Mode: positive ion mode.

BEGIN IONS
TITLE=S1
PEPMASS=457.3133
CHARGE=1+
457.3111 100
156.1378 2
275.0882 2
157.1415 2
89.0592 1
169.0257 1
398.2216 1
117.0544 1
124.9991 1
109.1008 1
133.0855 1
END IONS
Ion formula C23H46NaO7+; adduct and structure open. This ion alone may not settle the call. Retention 10.5 min.

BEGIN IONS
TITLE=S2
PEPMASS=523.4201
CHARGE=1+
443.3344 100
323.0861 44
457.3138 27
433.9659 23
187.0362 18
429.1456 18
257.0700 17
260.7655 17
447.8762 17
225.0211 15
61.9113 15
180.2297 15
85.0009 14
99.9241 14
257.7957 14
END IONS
Best ion formula, uncertain: C28H59O8+. A better scan would help confirm this. Retention 10.6 min.

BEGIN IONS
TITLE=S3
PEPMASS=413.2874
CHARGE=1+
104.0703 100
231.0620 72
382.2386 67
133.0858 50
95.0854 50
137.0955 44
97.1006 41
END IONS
Ion formula C21H42NaO6+; adduct and structure open. This ion alone may not settle the call. Retention 10.6 min.

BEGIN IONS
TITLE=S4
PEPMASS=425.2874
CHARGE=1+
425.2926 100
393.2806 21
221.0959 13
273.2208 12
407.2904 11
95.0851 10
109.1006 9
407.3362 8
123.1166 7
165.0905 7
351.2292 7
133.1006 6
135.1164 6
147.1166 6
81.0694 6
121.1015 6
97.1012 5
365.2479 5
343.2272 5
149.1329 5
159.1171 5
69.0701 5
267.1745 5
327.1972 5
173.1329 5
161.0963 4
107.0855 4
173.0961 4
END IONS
By mass alone: 165.0905 C10H13O2+, 147.1166 C11H15+, 135.1164 C10H15+, 133.1006 C10H13+, 123.1166 C9H15+, 109.1006 C8H13+, 107.0855 C8H11+, 97.1012 C7H13+, 95.0851 C7H11+, 81.0694 C6H9+, 69.0701 C5H9+. Retention 10.6 min.

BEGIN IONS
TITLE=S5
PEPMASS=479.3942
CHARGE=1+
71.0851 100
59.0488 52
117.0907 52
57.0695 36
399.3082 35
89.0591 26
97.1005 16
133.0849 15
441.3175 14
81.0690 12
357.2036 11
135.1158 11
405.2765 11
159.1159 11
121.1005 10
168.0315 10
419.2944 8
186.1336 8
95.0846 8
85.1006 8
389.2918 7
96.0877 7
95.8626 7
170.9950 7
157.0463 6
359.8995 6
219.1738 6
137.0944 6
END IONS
Likely formula C26H54O7 ([M+H]+, ion C26H55O7+). Retention 10.6 min.
Possible structures for C26H54O7 [M+H]+ (probability): 3,6,9,12,15,18-Hexaoxadotriacontan-1-ol, CCCCCCCCCCCCCCOCCOCCOCCOCCOCCOCCO: 43%; CCCCCCCCCCCCOCC(C)OCC(C)OCCOCCOCCOCCO: 5%; CCCCCCCCCCCCCCC(O)COCCOCCOCCOCCOCCO: 4%; not listed: 48%
Annotated peaks: 57.0695 C4H9+; 59.0488 C3H7O+; 71.0851 C5H11+; 81.0690 C6H9+; 85.1006 C6H13+; 95.0846 C7H11+; 97.1005 C7H13+; 117.0907 C6H13O2+; 121.1005 C9H13+; 135.1158 C10H15+; 159.1159 C12H15+; 219.1738 C15H23O+; 399.3082 C23H43O5+

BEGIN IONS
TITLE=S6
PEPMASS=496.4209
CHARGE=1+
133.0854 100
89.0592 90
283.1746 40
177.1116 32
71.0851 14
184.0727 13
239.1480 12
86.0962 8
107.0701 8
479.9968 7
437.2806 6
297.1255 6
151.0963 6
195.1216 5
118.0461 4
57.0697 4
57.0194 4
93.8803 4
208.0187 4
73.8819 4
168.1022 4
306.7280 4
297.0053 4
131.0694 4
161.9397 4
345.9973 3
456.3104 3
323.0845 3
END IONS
Likely formula C26H54O7 ([M+NH4]+, ion C26H58NO7+). Retention 10.6 min.
Possible structures for C26H54O7 [M+NH4]+ (probability): 3,6,9,12,15,18-Hexaoxadotriacontan-1-ol, CCCCCCCCCCCCCCOCCOCCOCCOCCOCCOCCO: 30%; CCCCCCCCCCCCC(C)OCCOCCOCCOCCOCCOCCO (in silico): 7%; not listed: 63%
Annotated peaks: 57.0697 C4H9+; 71.0851 C5H11+; 107.0701 C4H11O3+; 151.0963 C6H15O4+; 195.1216 C8H19O5+; 239.1480 C10H23O6+; 283.1746 C12H27O7+

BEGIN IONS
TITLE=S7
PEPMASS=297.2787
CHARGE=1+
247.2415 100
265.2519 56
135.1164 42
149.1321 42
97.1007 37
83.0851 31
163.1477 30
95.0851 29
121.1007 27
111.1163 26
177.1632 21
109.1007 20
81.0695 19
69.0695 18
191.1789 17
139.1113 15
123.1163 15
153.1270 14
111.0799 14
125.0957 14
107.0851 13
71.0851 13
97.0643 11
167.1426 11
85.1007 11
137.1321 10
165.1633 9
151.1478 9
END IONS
Likely formula C19H36O2 ([M+H]+, ion C19H37O2+). Likely class: Fatty Acyls. Retention 10.6 min.
Annotated peaks: 69.0695 C5H9+; 71.0851 C5H11+; 81.0695 C6H9+; 83.0851 C6H11+; 85.1007 C6H13+; 95.0851 C7H11+; 97.0643 C6H9O+; 97.1007 C7H13+; 107.0851 C8H11+; 109.1007 C8H13+; 111.0799 C7H11O+; 111.1163 C8H15+; 121.1007 C9H13+; 123.1163 C9H15+; 125.0957 C8H13O+; 135.1164 C10H15+; 137.1321 C10H17+; 139.1113 C9H15O+; 149.1321 C11H17+; 151.1478 C11H19+; 153.1270 C10H17O+; 163.1477 C12H19+; 165.1633 C12H21+; 167.1426 C11H19O+; 247.2415 C18H31+; 265.2519 C18H33O+

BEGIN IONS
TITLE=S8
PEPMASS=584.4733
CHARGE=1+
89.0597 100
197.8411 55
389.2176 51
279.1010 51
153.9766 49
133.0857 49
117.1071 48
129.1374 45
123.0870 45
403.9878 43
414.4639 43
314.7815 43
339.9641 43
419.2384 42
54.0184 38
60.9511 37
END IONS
Tentatively CCCCCCCCCCCCCCOCCOCCOCCOCCOCCOCCOCCOCCO or a related isomer (C30H62O9, [M+NH4]+). Retention 10.6 min.

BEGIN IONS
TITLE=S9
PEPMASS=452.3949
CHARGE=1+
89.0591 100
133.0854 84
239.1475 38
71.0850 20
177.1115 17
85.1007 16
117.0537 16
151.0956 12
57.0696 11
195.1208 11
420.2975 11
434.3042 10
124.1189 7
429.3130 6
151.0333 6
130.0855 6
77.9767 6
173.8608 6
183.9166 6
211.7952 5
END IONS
[M+NH4]+ of C24H50O6; probably CCCCCCCCCCCCCCOCCOCCOCCOCCOCCO or a near isomer. Retention 10.7 min.
Possible structures for C24H50O6 [M+NH4]+ (probability): CCCCCCCCCCCCCCOCCOCCOCCOCCOCCO: 72%; not listed: 28%
Annotated peaks: 57.0696 C4H9+; 71.0850 C5H11+; 85.1007 C6H13+; 117.0537 C5H9O3+; 151.0956 C6H15O4+; 239.1475 C10H23O6+

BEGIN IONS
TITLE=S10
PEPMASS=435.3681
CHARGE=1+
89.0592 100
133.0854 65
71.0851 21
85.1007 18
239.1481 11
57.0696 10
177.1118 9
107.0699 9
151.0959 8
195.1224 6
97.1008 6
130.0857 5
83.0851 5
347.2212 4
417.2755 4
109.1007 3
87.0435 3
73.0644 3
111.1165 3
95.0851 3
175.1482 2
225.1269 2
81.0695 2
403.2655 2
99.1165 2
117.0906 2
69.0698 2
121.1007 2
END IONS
Tentatively CCCCCCCCCCCCCCOCCOCCOCCOCCOCCO or a related isomer (C24H50O6, [M+H]+). Retention 10.7 min.
Possible structures for C24H50O6 [M+H]+ (probability): CCCCCCCCCCCCCCOCCOCCOCCOCCOCCO: 53%; not listed: 47%
Annotated peaks: 57.0696 C4H9+; 71.0851 C5H11+; 83.0851 C6H11+; 85.1007 C6H13+; 97.1008 C7H13+; 107.0699 C4H11O3+; 151.0959 C6H15O4+; 195.1224 C8H19O5+; 239.1481 C10H23O6+

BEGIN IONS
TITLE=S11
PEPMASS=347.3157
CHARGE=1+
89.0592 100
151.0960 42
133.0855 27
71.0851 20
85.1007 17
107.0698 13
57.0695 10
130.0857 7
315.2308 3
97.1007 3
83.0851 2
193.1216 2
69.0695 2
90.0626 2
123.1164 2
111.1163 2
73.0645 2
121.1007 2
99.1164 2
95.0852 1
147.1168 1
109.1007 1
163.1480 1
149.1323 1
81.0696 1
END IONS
[M+H]+ of C20H42O4; probably 2-[2-(2-tetradecoxyethoxy)ethoxy]ethanol, CCCCCCCCCCCCCCOCCOCCOCCO or a near isomer. Retention 10.7 min.
Possible structures for C20H42O4 [M+H]+ (probability): 2-[2-(2-tetradecoxyethoxy)ethoxy]ethanol, CCCCCCCCCCCCCCOCCOCCOCCO: 71%; not listed: 29%
Annotated peaks: 57.0695 C4H9+; 71.0851 C5H11+; 85.1007 C6H13+; 107.0698 C4H11O3+; 151.0960 C6H15O4+

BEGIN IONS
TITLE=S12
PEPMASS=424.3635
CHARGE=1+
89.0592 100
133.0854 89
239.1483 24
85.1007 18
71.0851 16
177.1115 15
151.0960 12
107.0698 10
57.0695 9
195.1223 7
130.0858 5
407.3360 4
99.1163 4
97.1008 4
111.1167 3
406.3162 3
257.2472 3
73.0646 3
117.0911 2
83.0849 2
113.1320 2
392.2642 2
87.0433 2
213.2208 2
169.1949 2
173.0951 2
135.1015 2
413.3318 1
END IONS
[M+NH4]+ of C22H46O6; probably Laureth-5, CCCCCCCCCCCCOCCOCCOCCOCCOCCO or a near isomer. Likely class: Organooxygen compounds. Retention 10.7 min.
Possible structures for C22H46O6 [M+NH4]+ (probability): Laureth-5, CCCCCCCCCCCCOCCOCCOCCOCCOCCO: 80%; not listed: 20%
Annotated peaks: 57.0695 C4H9+; 71.0851 C5H11+; 85.1007 C6H13+; 107.0698 C4H11O3+; 151.0960 C6H15O4+; 195.1223 C8H19O5+; 239.1483 C10H23O6+; 407.3360 C22H47O6+

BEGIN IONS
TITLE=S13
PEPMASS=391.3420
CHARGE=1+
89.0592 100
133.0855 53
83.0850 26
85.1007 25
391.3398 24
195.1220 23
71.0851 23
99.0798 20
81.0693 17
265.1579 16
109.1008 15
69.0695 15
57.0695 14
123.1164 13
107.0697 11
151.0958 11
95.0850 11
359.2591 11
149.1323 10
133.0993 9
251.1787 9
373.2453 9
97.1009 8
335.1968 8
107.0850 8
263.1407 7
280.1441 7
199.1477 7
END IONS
Likely formula C22H46O5 ([M+H]+, ion C22H47O5+). A better scan would help confirm this. Retention 10.8 min.
Possible structures for C22H46O5 [M+H]+ (probability): 2-[2-[2-(2-tetradecoxyethoxy)ethoxy]ethoxy]ethanol, CCCCCCCCCCCCCCOCCOCCOCCOCCO: 35%; not listed: 65%
Annotated peaks: 57.0695 C4H9+; 69.0695 C5H9+; 71.0851 C5H11+; 81.0693 C6H9+; 83.0850 C6H11+; 85.1007 C6H13+; 95.0850 C7H11+; 97.1009 C7H13+; 99.0798 C6H11O+; 107.0697 C4H11O3+; 107.0850 C8H11+; 109.1008 C8H13+; 123.1164 C9H15+; 149.1323 C11H17+; 151.0958 C6H15O4+; 195.1220 C8H19O5+; 391.3398 C22H47O5+ precursor

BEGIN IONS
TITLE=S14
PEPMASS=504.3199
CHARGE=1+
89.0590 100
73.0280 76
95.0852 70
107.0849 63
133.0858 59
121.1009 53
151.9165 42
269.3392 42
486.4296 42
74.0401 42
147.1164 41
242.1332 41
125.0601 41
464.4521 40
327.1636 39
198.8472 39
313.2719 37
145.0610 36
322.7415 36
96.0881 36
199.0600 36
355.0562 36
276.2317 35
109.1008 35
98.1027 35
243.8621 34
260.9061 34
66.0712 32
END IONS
Reads as siloxane background ion. A better scan would help confirm this. Retention 10.8 min.

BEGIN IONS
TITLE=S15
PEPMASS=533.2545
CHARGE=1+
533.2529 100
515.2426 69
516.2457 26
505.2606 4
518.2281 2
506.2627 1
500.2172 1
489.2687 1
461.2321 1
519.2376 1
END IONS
Best ion formula, uncertain: C33H33N4O3+. Retention 10.8 min.
Annotated peaks: 515.2426 C33H31N4O2+; 533.2529 C33H33N4O3+ precursor

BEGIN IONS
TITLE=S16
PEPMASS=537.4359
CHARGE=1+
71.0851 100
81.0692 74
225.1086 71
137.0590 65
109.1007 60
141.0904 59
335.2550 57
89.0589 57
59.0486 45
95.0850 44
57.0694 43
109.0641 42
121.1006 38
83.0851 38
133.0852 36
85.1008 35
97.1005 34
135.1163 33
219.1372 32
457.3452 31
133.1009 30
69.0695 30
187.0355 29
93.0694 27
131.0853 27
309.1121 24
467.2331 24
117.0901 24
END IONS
Likely formula C29H60O8 ([M+H]+, ion C29H61O8+). A better scan would help confirm this. Retention 10.8 min.
Possible structures for C29H60O8 [M+H]+ (probability): CCCCCCCCOCC(C)OCC(C)OCC(C)OCC(C)OCC(C)OCC(C)OCC(C)O (in silico): 10%; not listed: 90%
Annotated peaks: 57.0694 C4H9+; 59.0486 C3H7O+; 69.0695 C5H9+; 71.0851 C5H11+; 81.0692 C6H9+; 83.0851 C6H11+; 85.1008 C6H13+; 93.0694 C7H9+; 95.0850 C7H11+; 97.1005 C7H13+; 109.0641 C7H9O+; 109.1007 C8H13+; 117.0901 C6H13O2+; 121.1006 C9H13+; 131.0853 C10H11+; 133.1009 C10H13+; 135.1163 C10H15+; 137.0590 C8H9O2+; 141.0904 C8H13O2+; 219.1372 C14H19O2+

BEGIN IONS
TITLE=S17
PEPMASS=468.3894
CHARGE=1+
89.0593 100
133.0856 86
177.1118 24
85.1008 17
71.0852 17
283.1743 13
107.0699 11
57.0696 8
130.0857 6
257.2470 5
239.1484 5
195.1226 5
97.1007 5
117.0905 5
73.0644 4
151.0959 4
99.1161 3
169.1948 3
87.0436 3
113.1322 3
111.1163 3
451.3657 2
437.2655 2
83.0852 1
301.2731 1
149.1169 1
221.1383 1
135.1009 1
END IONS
Tentatively Hexaethylene glycol monododecyl ether, CCCCCCCCCCCCOCCOCCOCCOCCOCCOCCO or a related isomer (C24H50O7, [M+NH4]+). Retention 10.8 min.
Possible structures for C24H50O7 [M+NH4]+ (probability): Hexaethylene glycol monododecyl ether, CCCCCCCCCCCCOCCOCCOCCOCCOCCOCCO: 56%; not listed: 44%
Annotated peaks: 57.0696 C4H9+; 71.0852 C5H11+; 85.1008 C6H13+; 97.1007 C7H13+; 107.0699 C4H11O3+; 117.0905 C6H13O2+; 195.1226 C8H19O5+; 239.1484 C10H23O6+; 257.2470 C16H33O2+; 283.1743 C12H27O7+

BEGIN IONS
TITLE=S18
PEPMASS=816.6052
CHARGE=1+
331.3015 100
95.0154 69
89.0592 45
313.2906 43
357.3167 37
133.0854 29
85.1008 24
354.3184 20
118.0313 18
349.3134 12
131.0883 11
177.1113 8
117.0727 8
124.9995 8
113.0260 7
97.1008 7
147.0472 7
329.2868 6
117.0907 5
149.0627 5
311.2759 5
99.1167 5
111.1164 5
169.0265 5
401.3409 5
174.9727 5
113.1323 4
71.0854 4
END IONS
By mass alone: 133.0854 C6H13O3+, 117.0907 C6H13O2+, 111.1164 C8H15+, 99.1167 C7H15+, 97.1008 C7H13+, 89.0592 C4H9O2+, 85.1008 C6H13+. Retention 10.8 min.

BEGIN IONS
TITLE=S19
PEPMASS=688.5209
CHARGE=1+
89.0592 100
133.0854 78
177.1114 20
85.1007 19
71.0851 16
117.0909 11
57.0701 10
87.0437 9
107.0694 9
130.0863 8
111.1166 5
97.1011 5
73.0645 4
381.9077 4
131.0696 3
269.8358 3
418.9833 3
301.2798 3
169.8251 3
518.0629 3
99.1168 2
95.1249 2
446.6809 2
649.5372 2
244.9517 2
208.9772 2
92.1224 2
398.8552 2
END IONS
Tentatively CCCCCCCCCCCCOCCOCCOCCOCCOCCOCCOCCOCCOCCOCCOCCO or a related isomer (C34H70O12, [M+NH4]+). Retention 11.1 min.
Possible structures for C34H70O12 [M+NH4]+ (probability): CCCCCCCCCCCCOCCOCCOCCOCCOCCOCCOCCOCCOCCOCCOCCO: 55%; not listed: 45%
Annotated peaks: 57.0701 C4H9+; 71.0851 C5H11+; 73.0645 C4H9O+; 85.1007 C6H13+; 87.0437 C4H7O2+; 89.0592 C4H9O2+; 97.1011 C7H13+; 107.0694 C4H11O3+; 111.1166 C8H15+; 117.0909 C6H13O2+; 133.0854 C6H13O3+; 177.1114 C8H17O4+

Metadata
Source given for the study: environmental samples
Acquired on: LTQ Orbitrap Elite
Study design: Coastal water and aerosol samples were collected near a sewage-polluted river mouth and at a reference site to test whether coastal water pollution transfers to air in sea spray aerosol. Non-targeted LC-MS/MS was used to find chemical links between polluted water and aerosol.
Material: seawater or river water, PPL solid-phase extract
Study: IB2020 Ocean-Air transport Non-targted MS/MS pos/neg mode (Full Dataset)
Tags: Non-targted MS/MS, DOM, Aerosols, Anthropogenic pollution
